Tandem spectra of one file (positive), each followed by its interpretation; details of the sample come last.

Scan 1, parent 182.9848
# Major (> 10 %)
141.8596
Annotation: Likely inorganic or metal-containing ion. This scan alone may not settle the call. The spectrum may be mixed. Retention 7.4 min. CE 35.

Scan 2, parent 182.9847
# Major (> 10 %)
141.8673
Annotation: Likely inorganic or metal-containing ion. This scan alone may not settle the call. Retention 7.0 min. CE 35.

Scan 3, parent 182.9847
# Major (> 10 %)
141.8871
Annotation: Likely inorganic or metal-containing ion. This scan alone may not settle the call. Retention 6.7 min. CE 35.

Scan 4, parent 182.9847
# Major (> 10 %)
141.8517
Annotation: Likely inorganic or metal-containing ion. Retention 7.6 min. CE 35.

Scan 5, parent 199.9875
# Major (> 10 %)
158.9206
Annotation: Likely inorganic or metal-containing ion. This scan alone may not settle the call. Retention 7.2 min. CE 35.

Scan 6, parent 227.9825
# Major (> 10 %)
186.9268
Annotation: Likely inorganic or metal-containing ion. This scan alone may not settle the call. Retention 6.9 min. CE 35.

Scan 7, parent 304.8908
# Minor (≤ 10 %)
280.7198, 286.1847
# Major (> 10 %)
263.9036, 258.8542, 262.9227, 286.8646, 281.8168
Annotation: Likely inorganic or metal-containing ion. Retention 7.4 min. CE 35.

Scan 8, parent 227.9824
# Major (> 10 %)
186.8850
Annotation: Likely inorganic or metal-containing ion. This scan alone may not settle the call. Retention 7.2 min. CE 35.

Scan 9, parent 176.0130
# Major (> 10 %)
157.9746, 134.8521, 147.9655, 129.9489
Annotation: Likely inorganic or metal-containing ion. Retention 6.7 min. CE 35.

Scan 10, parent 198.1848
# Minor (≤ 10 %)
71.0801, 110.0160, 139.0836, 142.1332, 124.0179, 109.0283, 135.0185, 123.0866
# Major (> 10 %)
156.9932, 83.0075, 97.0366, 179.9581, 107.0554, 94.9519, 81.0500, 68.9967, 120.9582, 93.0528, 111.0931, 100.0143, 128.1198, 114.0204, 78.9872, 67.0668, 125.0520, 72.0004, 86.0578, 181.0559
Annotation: Tentative composition C12H24NO+. Much of the strong signal is not assigned to this ion. Retention 7.0 min. CE 35.

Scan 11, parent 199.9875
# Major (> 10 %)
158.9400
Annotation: Likely inorganic or metal-containing ion. This scan alone may not settle the call. The spectrum may be mixed. Retention 6.9 min. CE 35.

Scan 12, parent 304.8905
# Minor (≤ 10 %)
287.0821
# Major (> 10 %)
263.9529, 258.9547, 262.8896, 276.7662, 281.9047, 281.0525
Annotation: Likely inorganic or metal-containing ion. Retention 7.0 min. CE 35.

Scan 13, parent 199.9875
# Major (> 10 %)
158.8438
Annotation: Likely inorganic or metal-containing ion. This scan alone may not settle the call. The spectrum may be mixed. Retention 6.8 min. CE 35.

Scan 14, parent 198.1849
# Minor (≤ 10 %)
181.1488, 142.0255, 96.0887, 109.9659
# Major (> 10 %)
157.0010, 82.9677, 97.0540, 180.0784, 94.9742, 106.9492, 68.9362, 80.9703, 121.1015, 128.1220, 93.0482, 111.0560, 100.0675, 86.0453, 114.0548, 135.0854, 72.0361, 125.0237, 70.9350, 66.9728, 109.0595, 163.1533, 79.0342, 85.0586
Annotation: Tentative composition C12H24NO+. This scan alone may not settle the call. Much of the strong signal is not assigned to this ion. The spectrum may be mixed. Retention 7.4 min. CE 35.

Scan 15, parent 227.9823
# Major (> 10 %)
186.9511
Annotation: Likely inorganic or metal-containing ion. This scan alone may not settle the call. Retention 6.4 min. CE 35.

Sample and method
MS platform: LTQ-FT (Thermo Fisher Scientific)
This injection: blank or medium control
Study: LC-MS analysis of parsley
Repository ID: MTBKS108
